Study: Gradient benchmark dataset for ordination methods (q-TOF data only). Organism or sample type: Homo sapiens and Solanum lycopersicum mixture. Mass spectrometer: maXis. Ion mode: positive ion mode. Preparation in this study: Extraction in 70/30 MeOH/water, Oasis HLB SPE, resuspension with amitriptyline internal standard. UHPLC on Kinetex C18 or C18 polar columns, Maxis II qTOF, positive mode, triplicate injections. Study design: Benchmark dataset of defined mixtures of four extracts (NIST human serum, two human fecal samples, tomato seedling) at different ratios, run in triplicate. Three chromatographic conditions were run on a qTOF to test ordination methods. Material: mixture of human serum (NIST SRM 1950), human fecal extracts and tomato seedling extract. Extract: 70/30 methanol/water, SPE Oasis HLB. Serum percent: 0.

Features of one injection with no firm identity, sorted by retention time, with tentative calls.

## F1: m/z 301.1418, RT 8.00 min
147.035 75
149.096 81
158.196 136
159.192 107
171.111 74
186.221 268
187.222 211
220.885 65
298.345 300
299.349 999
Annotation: The ion is C16H22NaO4+. Another ion of the same compound would help confirm this. Some main peaks are unassigned, so the spectrum may be mixed.

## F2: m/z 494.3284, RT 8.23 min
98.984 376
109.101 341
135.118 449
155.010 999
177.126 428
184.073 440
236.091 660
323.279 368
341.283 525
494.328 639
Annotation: Fragments with one fitting formula: 135.118 C10H15+, 109.101 C8H13+.

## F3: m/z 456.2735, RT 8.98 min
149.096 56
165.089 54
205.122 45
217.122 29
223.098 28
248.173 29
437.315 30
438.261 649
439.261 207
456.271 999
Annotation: Best ion formula, uncertain: C25H39NNaO5+. A better scan would help confirm this.
Peak assignments: 149.096: C10H13O+; 165.089: C8H14NaO2+; 205.122: C13H17O2+; 217.122: C14H17O2+; 223.098: C12H15O4+; 438.261: C25H37NNaO4+; 456.271: C25H39NNaO5+ (precursor)

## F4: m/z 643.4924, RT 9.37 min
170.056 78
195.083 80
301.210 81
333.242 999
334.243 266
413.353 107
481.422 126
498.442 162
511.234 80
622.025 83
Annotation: Fragments with one fitting formula: 170.056 C6H8N3O3+.

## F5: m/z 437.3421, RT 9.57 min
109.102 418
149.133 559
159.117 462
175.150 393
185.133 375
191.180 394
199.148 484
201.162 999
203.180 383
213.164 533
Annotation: The ion is C30H45O2+. Class: Prenol lipids.
Peak assignments: 109.102: C8H13+; 149.133: C11H17+; 159.117: C12H15+; 185.133: C14H17+; 191.180: C14H23+; 199.148: C15H19+; 203.180: C15H23+; 213.164: C16H21+

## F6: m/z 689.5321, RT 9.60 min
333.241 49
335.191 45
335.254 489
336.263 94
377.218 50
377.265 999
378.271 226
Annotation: Ranked ion formulas (unconfirmed): C37H73N2O9+ (score 0.16, explains 90%).

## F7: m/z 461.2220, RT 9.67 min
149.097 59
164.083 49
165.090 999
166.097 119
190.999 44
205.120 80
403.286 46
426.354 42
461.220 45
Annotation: Fragments with one fitting formula: 166.097 C8H12N3O+, 149.097 C10H13O+.

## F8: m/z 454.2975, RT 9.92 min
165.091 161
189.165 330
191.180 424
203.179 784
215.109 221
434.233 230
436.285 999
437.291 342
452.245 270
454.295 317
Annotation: No confident match or formula.

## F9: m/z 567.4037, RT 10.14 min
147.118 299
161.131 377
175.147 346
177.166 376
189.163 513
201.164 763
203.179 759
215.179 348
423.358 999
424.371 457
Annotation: Best ion formula, uncertain: C36H55O5+. A better scan would help confirm this.

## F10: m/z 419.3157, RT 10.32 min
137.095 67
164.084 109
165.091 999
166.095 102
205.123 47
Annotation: Ion C26H43O4+, likely [M+H]+ of C26H42O4; structure open.
Chance of each structure for C26H42O4 [M+H]+: 11'-Carboxy-alpha-chromanol, Cc1c(C)c2c(c(C)c1O)CCC(C)(CCCC(C)CCCC(C)CCC(=O)O)O2: 0.50; CCCCCCOCCCCCCC(=O)C1(C)CCc2c(C)c(O)c(C)c(C)c2O1: 0.03; something else: 0.47
Peak assignments: 137.095: C9H13O+; 164.084: C10H12O2+•; 165.091: C10H13O2+; 205.123: C13H17O2+

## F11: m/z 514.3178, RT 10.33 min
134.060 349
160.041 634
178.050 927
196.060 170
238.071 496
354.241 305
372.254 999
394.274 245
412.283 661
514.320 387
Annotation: No annotation.

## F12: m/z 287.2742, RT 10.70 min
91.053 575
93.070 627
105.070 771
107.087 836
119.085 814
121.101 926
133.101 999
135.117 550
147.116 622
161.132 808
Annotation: Fragments with one fitting formula: 161.132 C12H17+, 135.117 C10H15+, 121.101 C9H13+, 105.070 C8H9+, 93.070 C7H9+.

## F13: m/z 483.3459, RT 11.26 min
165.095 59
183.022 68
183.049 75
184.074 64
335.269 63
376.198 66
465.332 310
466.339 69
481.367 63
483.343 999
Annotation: Best ion formula, uncertain: C29H48NaO4+. Another ion of the same compound would help confirm this.

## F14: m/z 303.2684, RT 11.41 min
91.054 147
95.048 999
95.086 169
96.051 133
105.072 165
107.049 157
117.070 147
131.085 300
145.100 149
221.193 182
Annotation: Best ion formula, uncertain: C21H35O+. Another ion of the same compound would help confirm this.
Peak assignments: 91.054: C7H7+; 95.048: C6H7O+; 95.086: C7H11+; 107.049: C7H7O+; 117.070: C9H9+; 131.085: C10H11+

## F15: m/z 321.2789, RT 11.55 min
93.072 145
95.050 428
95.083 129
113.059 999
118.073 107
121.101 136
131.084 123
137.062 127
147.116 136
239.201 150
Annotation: Best ion formula, uncertain: C21H37O2+. A better scan would help confirm this.

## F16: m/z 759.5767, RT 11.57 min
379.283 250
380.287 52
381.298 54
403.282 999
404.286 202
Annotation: No confident match or formula.

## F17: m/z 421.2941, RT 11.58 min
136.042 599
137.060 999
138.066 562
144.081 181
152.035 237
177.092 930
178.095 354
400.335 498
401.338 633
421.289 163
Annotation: Fragments with one fitting formula: 144.081 C10H10N+, 138.066 C6H8N3O+.

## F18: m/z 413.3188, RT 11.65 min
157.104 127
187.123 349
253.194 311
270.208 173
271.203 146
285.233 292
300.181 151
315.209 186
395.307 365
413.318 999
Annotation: Losses from the precursor: H2O to 395.307.

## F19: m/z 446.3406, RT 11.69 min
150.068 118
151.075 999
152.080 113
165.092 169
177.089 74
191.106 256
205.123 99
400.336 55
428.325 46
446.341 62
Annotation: Fragments with one fitting formula: 165.092 C10H13O2+. Ranked ion formulas (unconfirmed): C26H44N3O3+ (score 0.15, explains 61%).

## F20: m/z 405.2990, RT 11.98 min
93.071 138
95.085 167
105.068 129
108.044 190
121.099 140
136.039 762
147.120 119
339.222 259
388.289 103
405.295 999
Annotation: Fragments with one fitting formula: 95.085 C7H11+, 93.071 C7H9+.

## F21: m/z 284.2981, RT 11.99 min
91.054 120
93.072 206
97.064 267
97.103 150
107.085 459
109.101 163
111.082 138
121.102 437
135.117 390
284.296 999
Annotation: Unknown.

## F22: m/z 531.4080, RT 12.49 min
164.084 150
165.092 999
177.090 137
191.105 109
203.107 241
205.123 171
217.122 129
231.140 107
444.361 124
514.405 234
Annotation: Best ion formula, uncertain: C33H55O5+. A better scan would help confirm this.
Chance of each structure for C33H54O5 [M+H]+: vitamin e succinate, Cc1c(C)c2c(c(C)c1OC(=O)CCC(=O)O)CCC(C)(CCCC(C)CCCC(C)CCCC(C)C)O2: 0.42; something else: 0.58
Peak assignments: 164.084: C10H12O2+•; 165.092: C10H13O2+; 203.107: C13H15O2+; 205.123: C13H17O2+; 217.122: C14H17O2+; 444.361: C29H48O3+•

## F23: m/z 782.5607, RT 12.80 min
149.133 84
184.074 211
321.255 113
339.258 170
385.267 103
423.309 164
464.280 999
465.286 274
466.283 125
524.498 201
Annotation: Fragments with one fitting formula: 149.133 C11H17+.

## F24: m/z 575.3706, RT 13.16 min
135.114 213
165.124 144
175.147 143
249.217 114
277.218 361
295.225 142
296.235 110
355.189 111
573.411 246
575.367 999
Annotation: No annotation.

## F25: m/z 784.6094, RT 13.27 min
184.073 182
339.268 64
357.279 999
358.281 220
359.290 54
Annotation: Tentatively CC(CCC(=O)OC1CCC2(C)C(C1)CC(O)C1C2CCC2(C)C(C(C)CCC(=O)O)CCC12)C1CCC2C3C(O)CC4CC(O)CCC4(C)C3CCC12C or a related isomer (C48H78O7, [M+NH4]+).
Chance of each structure for C48H78O7 [M+NH4]+: CC(CCC(=O)O)C1CCC2C3C(O)CC4CC(OC(=O)CCC(C)C5CCC6C7CCC8CC(O)CCC8(C)C7CC(O)C56C)CCC4(C)C3CCC12C: 0.22; CC(CCC(=O)OC1CCC2(C)C(C1)CC(O)C1C2CCC2(C)C(C(C)CCC(=O)O)CCC12)C1CCC2C3C(O)CC4CC(O)CCC4(C)C3CCC12C: 0.14; CC(CCC(=O)OC(=O)CCC(C)C1CCC2C3C(O)CC4CC(O)CCC4(C)C3CCC12C)C1CCC2C3C(O)CC4CC(O)CCC4(C)C3CCC12C: 0.10; CC(CCC(=O)OC1CC2CC(O)CCC2(C)C2CCC3(C)C(C(C)CCC(=O)O)CCC3C12)C1CCC2C3C(O)CC4CC(O)CCC4(C)C3CCC12C: 0.04; CC(CCC(=O)OC1CCC2(C)C(CCC3C2CC(O)C2(C)C(C(C)CCC(=O)O)CCC32)C1)C1CCC2C3CCC4CC(O)CCC4(C)C3CC(O)C12C: 0.03; something else: 0.47
Peak assignments: 184.073: C9H12O4+•; 339.268: C24H35O+; 357.279: C24H37O2+

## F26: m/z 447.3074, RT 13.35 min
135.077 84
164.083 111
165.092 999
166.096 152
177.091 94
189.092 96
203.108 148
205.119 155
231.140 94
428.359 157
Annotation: No annotation.

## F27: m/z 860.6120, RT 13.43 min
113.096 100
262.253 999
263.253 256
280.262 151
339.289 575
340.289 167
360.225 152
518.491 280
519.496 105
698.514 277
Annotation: Likely the lipid Hex2Cer 34:2;O2 (C46H85NO13, [M+H]+).
Peak assignments: 113.096: C7H13O+; 262.253: C18H32N+; 339.289: C21H39O3+; 698.514: C43H70O7+•

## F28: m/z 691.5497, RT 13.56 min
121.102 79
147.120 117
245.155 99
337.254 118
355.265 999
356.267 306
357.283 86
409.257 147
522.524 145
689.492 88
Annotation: Fragments with one fitting formula: 121.102 C9H13+.

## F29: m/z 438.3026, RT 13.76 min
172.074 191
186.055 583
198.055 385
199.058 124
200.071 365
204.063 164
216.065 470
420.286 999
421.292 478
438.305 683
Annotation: Unknown.

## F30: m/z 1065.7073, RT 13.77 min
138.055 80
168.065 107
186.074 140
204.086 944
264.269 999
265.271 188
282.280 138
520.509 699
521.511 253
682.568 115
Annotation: Best ion formula, uncertain: C54H101N2O18+. The call may need more than this one scan.
